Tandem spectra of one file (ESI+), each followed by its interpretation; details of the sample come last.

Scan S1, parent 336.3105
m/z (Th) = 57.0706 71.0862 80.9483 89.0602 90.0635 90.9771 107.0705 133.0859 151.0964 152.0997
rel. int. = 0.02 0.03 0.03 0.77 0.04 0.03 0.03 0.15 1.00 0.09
assignment = - - - - - - - - [C6H15O4+] -
Call: Likely Triethylene Glycol Monododecyl Ether, CCCCCCCCCCCCOCCOCCOCCO or a close isomer (C18H38O4, [M+NH4]+). Likely class: Organooxygen compounds. Observed at 6.0 min.
Possible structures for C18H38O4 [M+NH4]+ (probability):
  Triethylene Glycol Monododecyl Ether, CCCCCCCCCCCCOCCOCCOCCO 0.78
  2-[2-(2-dodecan-2-yloxyethoxy)ethoxy]ethanol, CCCCCCCCCCC(C)OCCOCCOCCO 0.05
  2-[2-(2-dodecan-3-yloxyethoxy)ethoxy]ethanol, CCCCCCCCCC(CC)OCCOCCOCCO 0.04
  something else 0.13

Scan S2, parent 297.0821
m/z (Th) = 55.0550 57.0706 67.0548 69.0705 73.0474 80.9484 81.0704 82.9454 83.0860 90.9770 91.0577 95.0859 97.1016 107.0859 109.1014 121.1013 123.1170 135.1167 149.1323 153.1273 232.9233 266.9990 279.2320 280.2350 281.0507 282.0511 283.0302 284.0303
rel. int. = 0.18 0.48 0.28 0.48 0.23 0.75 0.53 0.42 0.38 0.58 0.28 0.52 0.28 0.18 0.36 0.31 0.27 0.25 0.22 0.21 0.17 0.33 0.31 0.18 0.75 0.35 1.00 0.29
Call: Reads as metal adduct ion. A better scan would help confirm this. Observed at 5.8 min.

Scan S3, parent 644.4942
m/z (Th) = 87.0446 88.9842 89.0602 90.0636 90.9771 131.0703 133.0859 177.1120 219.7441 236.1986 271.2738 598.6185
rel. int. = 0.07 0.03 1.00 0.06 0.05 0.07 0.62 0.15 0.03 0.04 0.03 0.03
assignment = [C4H7O2+] - [C4H9O2+] - - [C6H11O3+] [C6H13O3+] [C8H17O4+] - - - -
Call: Ion C32H70NO11+, likely [M+NH4]+ of C32H66O11; structure open. Likely class: Organooxygen compounds. Observed at 5.8 min.
Possible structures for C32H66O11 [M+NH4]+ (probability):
  CCCCCCCCCCCCOCCOCCOCCOCCOCCOCCOCCOCCOCCOCCO 0.37
  CC(C)CC(C)CC(CC(C)C)OCCOCCOCCOCCOCCOCCOCCOCCOCCOCCO 0.06
  CCCCCCCCCCC(C)OCCOCCOCCOCCOCCOCCOCCOCCOCCOCCO (in silico) 0.04
  something else 0.53

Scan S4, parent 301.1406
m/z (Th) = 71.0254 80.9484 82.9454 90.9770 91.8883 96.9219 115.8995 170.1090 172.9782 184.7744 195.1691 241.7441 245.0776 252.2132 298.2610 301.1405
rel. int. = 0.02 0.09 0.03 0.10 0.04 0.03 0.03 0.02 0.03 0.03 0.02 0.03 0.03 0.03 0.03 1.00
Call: Ion formula C16H22NaO4+; adduct and structure open. A better scan would help confirm this. Observed at 5.8 min.

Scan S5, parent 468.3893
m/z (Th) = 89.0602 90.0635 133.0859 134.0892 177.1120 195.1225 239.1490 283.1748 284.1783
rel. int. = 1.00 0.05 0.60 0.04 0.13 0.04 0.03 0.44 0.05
assignment = - - - - - - - [C12H27O7+] -
Call: Ion C24H54NO7+, likely [M+NH4]+ of C24H50O7; structure open. Likely class: Organooxygen compounds. Observed at 5.9 min.
Possible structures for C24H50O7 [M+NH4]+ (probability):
  Hexaethylene glycol monododecyl ether, CCCCCCCCCCCCOCCOCCOCCOCCOCCOCCO 0.38
  CCCCCCCCCCC(C)OCCOCCOCCOCCOCCOCCO (in silico) 0.05
  something else 0.57

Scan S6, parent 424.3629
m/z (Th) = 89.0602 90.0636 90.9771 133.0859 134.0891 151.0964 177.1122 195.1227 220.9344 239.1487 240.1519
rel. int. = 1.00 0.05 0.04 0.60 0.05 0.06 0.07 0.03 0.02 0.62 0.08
assignment = - - - - - [C6H15O4+] - - - [C10H23O6+] -
Call: Likely Laureth-5, CCCCCCCCCCCCOCCOCCOCCOCCOCCO or a close isomer (C22H46O6, [M+NH4]+). Likely class: Organooxygen compounds. Observed at 6.0 min.
Possible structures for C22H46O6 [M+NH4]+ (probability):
  Laureth-5, CCCCCCCCCCCCOCCOCCOCCOCCOCCO 0.49
  CCCCCCCCCCC(C)OCCOCCOCCOCCOCCO 0.17
  CCCCCCCCCC(CC)OCCOCCOCCOCCOCCO 0.09
  CCCCCCCC(CCCC)OCCOCCOCCOCCOCCO 0.04
  something else 0.21

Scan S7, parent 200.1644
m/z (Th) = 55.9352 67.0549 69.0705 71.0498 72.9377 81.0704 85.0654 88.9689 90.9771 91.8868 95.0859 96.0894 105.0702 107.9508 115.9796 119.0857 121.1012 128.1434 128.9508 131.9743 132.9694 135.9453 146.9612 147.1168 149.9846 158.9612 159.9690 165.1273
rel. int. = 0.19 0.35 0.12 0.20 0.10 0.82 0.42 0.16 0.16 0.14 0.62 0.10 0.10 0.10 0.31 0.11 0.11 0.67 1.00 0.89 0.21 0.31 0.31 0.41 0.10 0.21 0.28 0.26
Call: Ion formula probably C11H22NO2+. A better scan would help confirm this. Much of the strong signal is not assigned to this ion. Observed at 5.9 min.

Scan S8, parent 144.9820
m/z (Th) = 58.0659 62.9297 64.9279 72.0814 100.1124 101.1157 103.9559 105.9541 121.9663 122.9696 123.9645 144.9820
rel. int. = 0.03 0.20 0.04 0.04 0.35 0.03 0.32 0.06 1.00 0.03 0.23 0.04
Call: Reads as inorganic or metal-containing ion. Observed at 5.9 min.

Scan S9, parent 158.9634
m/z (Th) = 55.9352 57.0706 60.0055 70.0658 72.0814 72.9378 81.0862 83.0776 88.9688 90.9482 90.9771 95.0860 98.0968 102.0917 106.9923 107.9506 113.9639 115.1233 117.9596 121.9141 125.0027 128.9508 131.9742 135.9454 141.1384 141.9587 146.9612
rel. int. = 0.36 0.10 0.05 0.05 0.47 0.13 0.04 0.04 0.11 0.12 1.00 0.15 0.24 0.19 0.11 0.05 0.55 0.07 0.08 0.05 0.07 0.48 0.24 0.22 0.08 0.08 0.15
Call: Not annotated. Observed at 5.8 min.

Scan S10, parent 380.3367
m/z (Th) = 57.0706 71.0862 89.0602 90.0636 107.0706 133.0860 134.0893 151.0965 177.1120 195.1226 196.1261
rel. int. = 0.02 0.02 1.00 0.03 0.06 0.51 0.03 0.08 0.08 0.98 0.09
assignment = - - - - [C4H11O3+] - - [C6H15O4+] - [C8H19O5+] -
Call: [M+NH4]+ of C20H42O5; a weak lead is 3,6,9,12-Tetraoxatetracosan-1-ol, CCCCCCCCCCCCOCCOCCOCCOCCO or something close to it. Likely class: Organooxygen compounds. Observed at 6.0 min.
Possible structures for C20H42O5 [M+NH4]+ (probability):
  3,6,9,12-Tetraoxatetracosan-1-ol, CCCCCCCCCCCCOCCOCCOCCOCCO 0.69
  2-[2-[2-(2-dodecan-2-yloxyethoxy)ethoxy]ethoxy]ethanol, CCCCCCCCCCC(C)OCCOCCOCCOCCO 0.09
  2-[2-[2-(2-dodecan-3-yloxyethoxy)ethoxy]ethoxy]ethanol, CCCCCCCCCC(CC)OCCOCCOCCOCCO 0.06
  something else 0.16

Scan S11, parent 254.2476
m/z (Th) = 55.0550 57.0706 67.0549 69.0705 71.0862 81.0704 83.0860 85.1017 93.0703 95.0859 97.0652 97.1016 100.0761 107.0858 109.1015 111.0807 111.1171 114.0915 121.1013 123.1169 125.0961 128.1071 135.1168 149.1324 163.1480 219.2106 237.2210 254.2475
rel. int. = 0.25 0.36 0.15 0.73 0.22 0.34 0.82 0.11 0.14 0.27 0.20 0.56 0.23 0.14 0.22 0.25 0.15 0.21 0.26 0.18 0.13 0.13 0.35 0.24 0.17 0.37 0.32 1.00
assignment = [C4H7+] [C4H9+] [C5H7+] [C5H9+] [C5H11+] [C6H9+] [C6H11+] [C6H13+] [C7H9+] [C7H11+] [C6H9O+] [C7H13+] [C5H10NO+] [C8H11+] [C8H13+] [C7H11O+] [C8H15+] [C6H12NO+] [C9H13+] [C9H15+] [C8H13O+] [C7H14NO+] [C10H15+] - - [C16H27+ (loss of H2O + NH3)] [C16H29O+ (loss of NH3)] [C16H32NO+ (precursor)]
Call: Ion C16H32NO+, likely [M+H]+ of C16H31NO; structure open. Likely class: Fatty Acyls. Observed at 6.0 min.

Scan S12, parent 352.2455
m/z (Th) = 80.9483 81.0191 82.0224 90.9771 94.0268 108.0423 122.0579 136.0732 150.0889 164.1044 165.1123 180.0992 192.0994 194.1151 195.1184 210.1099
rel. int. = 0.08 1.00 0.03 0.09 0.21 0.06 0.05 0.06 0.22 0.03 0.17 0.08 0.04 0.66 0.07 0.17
assignment = - [CH5O4+] - - [C3H5NNaO+] [C4H7NNaO+] [C5H9NNaO+] [C6H11NNaO+] [C7H13NNaO+] - [C7H17O4+] [C8H15NNaO2+] - [C9H17NNaO2+] - [C9H17NNaO3+]
Call: Ion C18H35NNaO4+, likely [M+Na]+ of C18H35NO4; structure open. Observed at 5.9 min.
Possible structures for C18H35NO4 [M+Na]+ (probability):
  CCCCCCCCC1OOC(CCCCCCCC(N)=O)O1 (in silico) 0.19
  something else 0.81

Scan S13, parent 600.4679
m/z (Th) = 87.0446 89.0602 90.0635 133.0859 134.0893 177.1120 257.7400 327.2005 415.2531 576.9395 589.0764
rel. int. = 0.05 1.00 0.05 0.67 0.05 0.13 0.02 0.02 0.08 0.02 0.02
assignment = [C4H7O2+] [C4H9O2+] - [C6H13O3+] - [C8H17O4+] - - [C18H39O10+] - -
Call: Likely Polidocanol, CCCCCCCCCCCCOCCOCCOCCOCCOCCOCCOCCOCCOCCO or a close isomer (C30H62O10, [M+NH4]+). Likely class: Organooxygen compounds. Observed at 5.9 min.
Possible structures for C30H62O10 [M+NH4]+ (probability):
  Polidocanol, CCCCCCCCCCCCOCCOCCOCCOCCOCCOCCOCCOCCOCCO 0.84
  something else 0.16

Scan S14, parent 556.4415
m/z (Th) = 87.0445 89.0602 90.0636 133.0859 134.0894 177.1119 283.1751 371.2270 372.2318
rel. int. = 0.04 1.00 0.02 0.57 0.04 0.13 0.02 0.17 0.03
assignment = - [C4H9O2+] - [C6H13O3+] - [C8H17O4+] - [C16H35O9+] -
Call: Likely Octaethylene glycol monododecyl ether, CCCCCCCCCCCCOCCOCCOCCOCCOCCOCCOCCOCCO or a close isomer (C28H58O9, [M+NH4]+). Likely class: Organooxygen compounds. Observed at 5.9 min.
Possible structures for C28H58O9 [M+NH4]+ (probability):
  Octaethylene glycol monododecyl ether, CCCCCCCCCCCCOCCOCCOCCOCCOCCOCCOCCOCCO 0.74
  something else 0.26

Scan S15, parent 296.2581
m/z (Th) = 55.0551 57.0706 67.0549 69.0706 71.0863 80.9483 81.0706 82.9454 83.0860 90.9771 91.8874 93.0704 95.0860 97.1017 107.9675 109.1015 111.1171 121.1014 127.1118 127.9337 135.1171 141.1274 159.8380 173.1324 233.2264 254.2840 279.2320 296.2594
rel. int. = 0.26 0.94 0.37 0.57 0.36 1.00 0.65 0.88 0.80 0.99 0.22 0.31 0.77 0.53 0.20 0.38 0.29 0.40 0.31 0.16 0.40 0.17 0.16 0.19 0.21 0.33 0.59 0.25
assignment = [C4H7+] [C4H9+] [C5H7+] [C5H9+] [C5H11+] - [C6H9+] - [C6H11+] - - [C7H9+] [C7H11+] [C7H13+] - [C8H13+] [C8H15+] [C9H13+] [C8H15O+] - [C10H15+] [C9H17O+] - - [C17H29+ (loss of CH5NO2)] - [C18H31O2+ (loss of NH3)] [C18H34NO2+ (precursor)]
Call: Ion formula C18H34NO2+; adduct and structure open. Observed at 6.0 min.

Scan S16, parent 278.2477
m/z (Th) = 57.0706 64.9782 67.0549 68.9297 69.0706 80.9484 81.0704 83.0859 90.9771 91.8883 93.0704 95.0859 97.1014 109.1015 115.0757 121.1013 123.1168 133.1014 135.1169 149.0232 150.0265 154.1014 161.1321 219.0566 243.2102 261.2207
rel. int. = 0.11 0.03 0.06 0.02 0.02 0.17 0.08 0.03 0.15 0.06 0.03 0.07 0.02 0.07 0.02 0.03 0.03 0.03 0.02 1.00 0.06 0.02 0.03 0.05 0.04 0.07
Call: Ion formula probably C18H32NO+. Much of the strong signal is not assigned to this ion. Observed at 5.8 min.

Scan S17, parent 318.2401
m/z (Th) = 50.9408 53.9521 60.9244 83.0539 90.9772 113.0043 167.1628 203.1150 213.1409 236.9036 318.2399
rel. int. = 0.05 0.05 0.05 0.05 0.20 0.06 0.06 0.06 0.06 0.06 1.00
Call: Ion formula C18H33NNaO2+; adduct and structure open. Another ion of the same compound would help confirm this. Observed at 5.8 min.

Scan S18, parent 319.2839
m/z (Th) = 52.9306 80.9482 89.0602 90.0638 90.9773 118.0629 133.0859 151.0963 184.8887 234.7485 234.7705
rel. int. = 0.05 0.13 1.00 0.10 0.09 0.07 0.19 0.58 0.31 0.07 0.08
assignment = - - - - - - - [C6H15O4+] - - -
Call: Likely Triethylene Glycol Monododecyl Ether, CCCCCCCCCCCCOCCOCCOCCO or a close isomer (C18H38O4, [M+H]+). Likely class: Organooxygen compounds. Observed at 6.0 min.
Possible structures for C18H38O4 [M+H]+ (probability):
  Triethylene Glycol Monododecyl Ether, CCCCCCCCCCCCOCCOCCOCCO 0.78
  something else 0.22

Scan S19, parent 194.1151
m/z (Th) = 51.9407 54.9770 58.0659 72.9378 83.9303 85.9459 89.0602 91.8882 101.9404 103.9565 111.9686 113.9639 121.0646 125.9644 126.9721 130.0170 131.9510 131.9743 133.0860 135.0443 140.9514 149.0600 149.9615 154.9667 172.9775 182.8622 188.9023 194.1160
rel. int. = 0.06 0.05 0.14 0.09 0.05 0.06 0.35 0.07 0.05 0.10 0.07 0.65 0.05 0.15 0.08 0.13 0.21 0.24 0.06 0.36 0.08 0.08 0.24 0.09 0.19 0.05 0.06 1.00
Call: Reads as inorganic or metal-containing ion. A better scan would help confirm this. Observed at 6.0 min.

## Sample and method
Mass spectrometer: Q Exactive
Study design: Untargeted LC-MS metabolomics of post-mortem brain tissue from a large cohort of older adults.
Run type: blank
Project: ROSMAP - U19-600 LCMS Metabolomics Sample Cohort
Keywords: brain
MassIVE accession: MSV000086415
